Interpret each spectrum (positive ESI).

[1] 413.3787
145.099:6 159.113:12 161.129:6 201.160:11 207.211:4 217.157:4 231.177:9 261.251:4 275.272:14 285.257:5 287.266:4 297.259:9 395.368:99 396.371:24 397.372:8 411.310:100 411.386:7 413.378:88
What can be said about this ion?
Ion formula probably C29H49O+. Observed at 5.7 min.

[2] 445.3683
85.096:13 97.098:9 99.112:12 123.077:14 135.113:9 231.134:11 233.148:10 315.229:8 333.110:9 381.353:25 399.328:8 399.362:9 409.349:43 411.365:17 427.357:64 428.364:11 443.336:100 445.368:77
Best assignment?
Ion formula probably C29H49O3+. Observed at 5.6 min.

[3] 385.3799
324.326:100[C21H42NO+ loss of C2H7NO] 325.329:18 385.380:46[C23H49N2O2+ precursor]
Annotation?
Ion C23H49N2O2+, likely [M+H]+ of C23H48N2O2; structure open. Observed at 5.4 min.
Ranked candidates for C23H48N2O2 [M+H]+: 0.49 N,N-dimethyl-3-(octadecanoylamino)propan-1-amine oxide, CCCCCCCCCCCCCCCCCC(=O)NCCC[N+](C)(C)[O-]; 0.51 not listed

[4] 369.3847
324.326:44[C21H42NO+ loss of C2H7N] 325.329:8 369.384:100[C23H49N2O+ precursor]
Annotation?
Tentatively Stearamidopropyl dimethylamine, CCCCCCCCCCCCCCCCCC(=O)NCCCN(C)C or a related isomer (C23H48N2O, [M+H]+). Observed at 5.6 min.
Ranked candidates for C23H48N2O [M+H]+: 0.48 Stearamidopropyl dimethylamine, CCCCCCCCCCCCCCCCCC(=O)NCCCN(C)C; 0.52 not listed

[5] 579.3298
180.988:42[C4H6O6P+] 216.989:10[C7H6O6P+] 234.999:24 237.051:14 244.983:15[C8H6O7P+] 262.994:100 263.998:10 293.115:11 319.058:24 375.120:20 393.133:19[C16H26O9P+] 449.194:51[C20H34O9P+] 450.198:14 505.257:30[C24H42O9P+ loss of C4H10O] 506.263:8 523.266:17[C24H44O10P+ loss of C4H8] 577.372:7 579.330:49[C28H52O10P+ precursor]
Best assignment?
Ion formula probably C28H52O10P+. Observed at 5.3 min.

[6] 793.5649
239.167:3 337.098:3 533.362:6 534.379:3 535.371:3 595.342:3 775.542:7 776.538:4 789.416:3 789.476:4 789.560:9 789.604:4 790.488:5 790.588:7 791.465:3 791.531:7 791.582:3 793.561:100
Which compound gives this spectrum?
The ion is C40H82NaO13+. Another ion of the same compound would help confirm this. Observed at 5.6 min.

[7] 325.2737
81.065:16 90.087:8 107.082:9 109.094:21 127.113:16 139.106:10 141.126:43[C9H17O+] 153.127:13[C10H17O+] 163.146:7[C12H19+] 169.120:34[C10H17O2+] 169.156:13 183.135:54[C11H19O2+] 251.237:26[C17H31O+ loss of C3H6O2] 256.286:9 261.219:8[C18H29O+ loss of C2H8O2] 279.231:100[C18H31O2+ loss of C2H6O] 280.236:19 325.272:69[C20H37O3+ precursor]
Best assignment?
Ion C20H37O3+, likely [M+H]+ of C20H36O3; structure open. Observed at 5.4 min.

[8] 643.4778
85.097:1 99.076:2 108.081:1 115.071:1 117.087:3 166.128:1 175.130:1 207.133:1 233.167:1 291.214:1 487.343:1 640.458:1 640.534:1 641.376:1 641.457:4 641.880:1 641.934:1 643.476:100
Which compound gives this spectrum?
Ion formula probably C36H67O9+. This scan alone may not settle the call. Observed at 5.7 min.

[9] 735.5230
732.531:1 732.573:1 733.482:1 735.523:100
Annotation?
Ion formula probably C37H76NaO12+. Another ion of the same compound would help confirm this. Observed at 5.4 min.

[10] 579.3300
180.988:35[C4H6O6P+] 216.989:7[C7H6O6P+] 219.004:7[C7H8O6P+] 235.000:19 237.051:18[C8H14O6P+] 244.984:9[C8H6O7P+] 262.995:100 263.999:9 293.115:11 319.058:29 349.179:7[C16H30O6P+] 375.120:17 393.131:14[C16H26O9P+] 449.195:59[C20H34O9P+] 450.198:11 505.257:32[C24H42O9P+ loss of C4H10O] 523.269:17[C24H44O10P+ loss of C4H8] 579.330:47[C28H52O10P+ precursor]
Which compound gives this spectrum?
Ion formula probably C28H52O10P+. Observed at 5.3 min.

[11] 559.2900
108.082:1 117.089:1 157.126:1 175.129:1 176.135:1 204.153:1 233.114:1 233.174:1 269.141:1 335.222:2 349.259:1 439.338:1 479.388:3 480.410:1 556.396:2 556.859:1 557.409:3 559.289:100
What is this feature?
By mass alone: 108.082 C7H10N+. No formula scored well. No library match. Observed at 5.4 min.

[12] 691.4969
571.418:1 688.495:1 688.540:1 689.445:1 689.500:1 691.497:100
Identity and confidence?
Ion formula probably C35H72NaO11+. Another ion of the same compound would help confirm this. Observed at 5.4 min.

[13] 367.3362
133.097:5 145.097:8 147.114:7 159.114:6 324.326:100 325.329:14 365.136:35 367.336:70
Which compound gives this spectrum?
Ion formula probably C27H43+. This scan alone may not settle the call. Much of the strong signal is not assigned to this ion. Observed at 5.7 min.

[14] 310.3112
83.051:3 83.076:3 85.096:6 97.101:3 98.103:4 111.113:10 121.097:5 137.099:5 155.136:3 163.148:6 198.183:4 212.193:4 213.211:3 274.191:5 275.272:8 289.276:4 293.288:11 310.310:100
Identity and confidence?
The ion is C20H40NO+. This scan alone may not settle the call. Observed at 5.6 min.

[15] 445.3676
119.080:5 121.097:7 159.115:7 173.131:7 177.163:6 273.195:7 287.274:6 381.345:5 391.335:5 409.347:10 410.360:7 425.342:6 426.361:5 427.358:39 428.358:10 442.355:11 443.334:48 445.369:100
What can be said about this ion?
Ion formula probably C29H49O3+. Observed at 5.7 min.

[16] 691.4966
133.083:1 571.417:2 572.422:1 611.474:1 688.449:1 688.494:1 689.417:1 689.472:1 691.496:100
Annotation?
Ion formula probably C35H72NaO11+. Another ion of the same compound would help confirm this. Observed at 5.5 min.

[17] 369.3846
324.327:65[C21H42NO+ loss of C2H7N] 325.329:10 369.385:100[C23H49N2O+ precursor]
Which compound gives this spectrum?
Tentatively Stearamidopropyl dimethylamine, CCCCCCCCCCCCCCCCCC(=O)NCCCN(C)C or a related isomer (C23H48N2O, [M+H]+). Likely class: Fatty Acyls. Observed at 5.5 min.
Ranked candidates for C23H48N2O [M+H]+: 0.48 Stearamidopropyl dimethylamine, CCCCCCCCCCCCCCCCCC(=O)NCCCN(C)C; 0.52 not listed

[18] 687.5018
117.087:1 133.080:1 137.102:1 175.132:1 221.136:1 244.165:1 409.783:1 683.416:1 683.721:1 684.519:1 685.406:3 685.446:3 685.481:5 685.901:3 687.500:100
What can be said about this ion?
Ion formula probably C36H72NaO10+. Another ion of the same compound would help confirm this. Observed at 5.7 min.

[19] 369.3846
324.326:41[C21H42NO+ loss of C2H7N] 325.329:8 369.384:100[C23H49N2O+ precursor]
Identity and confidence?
Tentatively Stearamidopropyl dimethylamine, CCCCCCCCCCCCCCCCCC(=O)NCCCN(C)C or a related isomer (C23H48N2O, [M+H]+). Likely class: Fatty Acyls. Observed at 5.5 min.
Ranked candidates for C23H48N2O [M+H]+: 0.48 Stearamidopropyl dimethylamine, CCCCCCCCCCCCCCCCCC(=O)NCCCN(C)C; 0.52 not listed

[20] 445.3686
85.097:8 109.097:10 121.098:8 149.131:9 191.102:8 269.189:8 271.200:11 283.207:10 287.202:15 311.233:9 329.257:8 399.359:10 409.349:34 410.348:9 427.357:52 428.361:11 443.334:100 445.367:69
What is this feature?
Ion formula probably C29H49O3+. Observed at 5.6 min.

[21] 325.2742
81.066:7 83.080:6 95.082:5 123.114:9 139.104:5 141.124:58 142.127:8 153.125:6[C10H17O+] 169.158:20[C11H21O+] 183.135:53[C11H19O2+] 184.143:9 233.225:6[C17H29+ loss of C3H8O3] 243.206:5 251.236:39[C17H31O+ loss of C3H6O2] 261.218:15[C18H29O+ loss of C2H8O2] 279.233:100[C18H31O2+ loss of C2H6O] 280.235:28 325.274:22[C20H37O3+ precursor]
What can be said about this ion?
Tentatively the lipid FA 18:2;O ethyl ester (C20H36O3, [M+H]+). Observed at 5.4 min.

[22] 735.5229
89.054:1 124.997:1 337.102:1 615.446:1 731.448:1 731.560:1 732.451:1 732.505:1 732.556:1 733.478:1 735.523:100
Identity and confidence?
Ion formula probably C37H76NaO12+. Another ion of the same compound would help confirm this. Observed at 5.4 min.

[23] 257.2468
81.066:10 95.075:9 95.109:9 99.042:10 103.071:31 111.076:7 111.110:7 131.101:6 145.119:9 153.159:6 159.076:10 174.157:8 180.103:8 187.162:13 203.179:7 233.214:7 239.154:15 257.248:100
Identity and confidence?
The ion is C16H33O2+. This scan alone may not settle the call. Observed at 5.5 min.

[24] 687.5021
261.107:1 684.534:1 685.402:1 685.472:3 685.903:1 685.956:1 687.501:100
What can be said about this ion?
Ion formula probably C36H72NaO10+. Another ion of the same compound would help confirm this. Observed at 5.7 min.

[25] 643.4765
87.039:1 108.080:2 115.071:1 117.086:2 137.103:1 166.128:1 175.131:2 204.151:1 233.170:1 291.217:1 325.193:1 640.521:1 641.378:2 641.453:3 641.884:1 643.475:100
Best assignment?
The ion is C36H67O9+. This scan alone may not settle the call. Observed at 5.7 min.

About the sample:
Organism or sample type: Homo sapiens
MS platform: maXis
Material: skin
Clinical group: healthy
Data set: DrugMetabolism
MassIVE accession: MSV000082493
